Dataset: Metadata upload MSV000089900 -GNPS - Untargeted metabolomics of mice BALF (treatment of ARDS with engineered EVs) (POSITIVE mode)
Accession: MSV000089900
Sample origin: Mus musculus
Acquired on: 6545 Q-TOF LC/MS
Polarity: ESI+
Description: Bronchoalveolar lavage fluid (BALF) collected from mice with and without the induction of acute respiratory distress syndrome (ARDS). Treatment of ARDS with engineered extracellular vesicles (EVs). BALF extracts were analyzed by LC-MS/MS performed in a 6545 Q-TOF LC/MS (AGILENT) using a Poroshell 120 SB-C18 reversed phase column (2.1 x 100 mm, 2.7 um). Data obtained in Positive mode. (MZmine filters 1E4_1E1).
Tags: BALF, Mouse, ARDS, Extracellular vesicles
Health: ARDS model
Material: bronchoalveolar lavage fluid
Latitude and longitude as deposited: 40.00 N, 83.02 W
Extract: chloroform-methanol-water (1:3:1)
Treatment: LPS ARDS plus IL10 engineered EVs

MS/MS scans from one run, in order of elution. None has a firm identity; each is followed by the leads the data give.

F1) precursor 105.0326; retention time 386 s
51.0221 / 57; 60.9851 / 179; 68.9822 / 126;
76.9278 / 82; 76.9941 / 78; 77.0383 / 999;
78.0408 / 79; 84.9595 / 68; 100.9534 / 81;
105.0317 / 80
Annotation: Tentative composition C7H5O+. Possibly formed in the source.
Peaks: m/z 51.0221 C4H3+ | m/z 77.0383 C6H5+ | m/z 105.0317 C7H5O+ precursor

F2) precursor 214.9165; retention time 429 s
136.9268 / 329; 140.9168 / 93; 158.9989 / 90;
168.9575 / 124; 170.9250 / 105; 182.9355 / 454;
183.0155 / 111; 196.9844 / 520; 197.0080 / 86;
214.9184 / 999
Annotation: Reads as inorganic or metal-containing ion. This scan alone may not settle the call.

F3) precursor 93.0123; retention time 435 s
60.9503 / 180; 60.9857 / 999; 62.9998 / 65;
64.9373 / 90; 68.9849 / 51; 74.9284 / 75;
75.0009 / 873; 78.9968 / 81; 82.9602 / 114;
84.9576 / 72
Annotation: Reads as inorganic or metal-containing ion. This scan alone may not settle the call.

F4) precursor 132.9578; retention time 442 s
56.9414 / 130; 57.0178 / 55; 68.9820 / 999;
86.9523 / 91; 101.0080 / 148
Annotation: Reads as inorganic or metal-containing ion.

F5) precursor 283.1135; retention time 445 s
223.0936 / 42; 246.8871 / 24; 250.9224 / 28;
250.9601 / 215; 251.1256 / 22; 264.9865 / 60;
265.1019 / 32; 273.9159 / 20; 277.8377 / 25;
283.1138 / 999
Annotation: Tentative composition C12H20NaO6+. This scan alone may not settle the call.

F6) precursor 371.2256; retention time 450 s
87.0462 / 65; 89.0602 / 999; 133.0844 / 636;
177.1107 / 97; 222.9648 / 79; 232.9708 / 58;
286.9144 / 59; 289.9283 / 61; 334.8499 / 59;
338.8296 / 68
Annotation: Tentative composition C16H35O9+. Another ion of the same compound would help confirm this.
Peaks: m/z 89.0602 C4H9O2+ | m/z 133.0844 C6H13O3+ | m/z 177.1107 C8H17O4+

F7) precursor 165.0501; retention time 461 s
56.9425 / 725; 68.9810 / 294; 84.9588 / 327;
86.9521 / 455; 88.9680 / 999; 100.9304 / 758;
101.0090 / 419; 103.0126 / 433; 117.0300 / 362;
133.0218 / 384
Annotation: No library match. Formula: undetermined. Precursor loses CH4O to 133.0218.

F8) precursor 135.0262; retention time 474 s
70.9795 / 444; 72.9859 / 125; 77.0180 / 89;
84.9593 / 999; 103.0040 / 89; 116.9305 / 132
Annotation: Reads as inorganic or metal-containing ion.

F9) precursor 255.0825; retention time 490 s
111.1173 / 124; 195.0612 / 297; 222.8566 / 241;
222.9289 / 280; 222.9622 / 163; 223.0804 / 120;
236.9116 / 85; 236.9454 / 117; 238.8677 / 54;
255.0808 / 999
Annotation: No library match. Formula: undetermined. Precursor loses C2H4O2 to 195.0612.

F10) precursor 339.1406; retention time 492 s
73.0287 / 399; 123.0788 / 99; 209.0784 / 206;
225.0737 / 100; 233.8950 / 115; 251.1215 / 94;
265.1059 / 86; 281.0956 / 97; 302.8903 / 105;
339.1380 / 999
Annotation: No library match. Formula: undetermined.

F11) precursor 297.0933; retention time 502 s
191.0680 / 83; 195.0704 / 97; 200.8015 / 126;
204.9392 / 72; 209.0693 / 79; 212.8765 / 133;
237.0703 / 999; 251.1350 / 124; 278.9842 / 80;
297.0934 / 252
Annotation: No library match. Formula: undetermined. Precursor loses C2H4O2 to 237.0703.

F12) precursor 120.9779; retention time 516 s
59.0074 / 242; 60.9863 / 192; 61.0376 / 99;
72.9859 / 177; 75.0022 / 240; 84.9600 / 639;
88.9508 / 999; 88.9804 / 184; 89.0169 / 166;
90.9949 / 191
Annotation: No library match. Formula: undetermined. Precursor loses CH4O to 88.9508.

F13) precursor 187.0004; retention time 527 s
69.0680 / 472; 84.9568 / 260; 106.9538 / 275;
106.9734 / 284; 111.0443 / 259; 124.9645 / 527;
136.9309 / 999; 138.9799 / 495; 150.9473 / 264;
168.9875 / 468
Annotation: Tentative composition C3H8O7P+. Some main peaks are unassigned, so the spectrum may be mixed.

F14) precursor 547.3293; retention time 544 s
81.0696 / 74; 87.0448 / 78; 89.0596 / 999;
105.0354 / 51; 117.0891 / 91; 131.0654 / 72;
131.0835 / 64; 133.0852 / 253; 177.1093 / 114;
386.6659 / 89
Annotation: Likely dodecaethylene glycol, OCCOCCOCCOCCOCCOCCOCCOCCOCCOCCOCCOCCO or a close isomer (C24H50O13, [M+H]+).
Structure candidates for C24H50O13 [M+H]+, most likely first: dodecaethylene glycol, OCCOCCOCCOCCOCCOCCOCCOCCOCCOCCOCCOCCO 0.39 | other 0.61
Peaks: m/z 81.0696 C6H9+ | m/z 87.0448 C4H7O2+ | m/z 89.0596 C4H9O2+ | m/z 117.0891 C6H13O2+ | m/z 131.0835 C10H11+ | m/z 133.0852 C6H13O3+ | m/z 177.1093 C8H17O4+

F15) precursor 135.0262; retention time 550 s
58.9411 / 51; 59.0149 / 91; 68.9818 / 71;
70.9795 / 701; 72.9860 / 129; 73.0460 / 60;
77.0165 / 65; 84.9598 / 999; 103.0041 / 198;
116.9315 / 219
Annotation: Reads as inorganic or metal-containing ion.
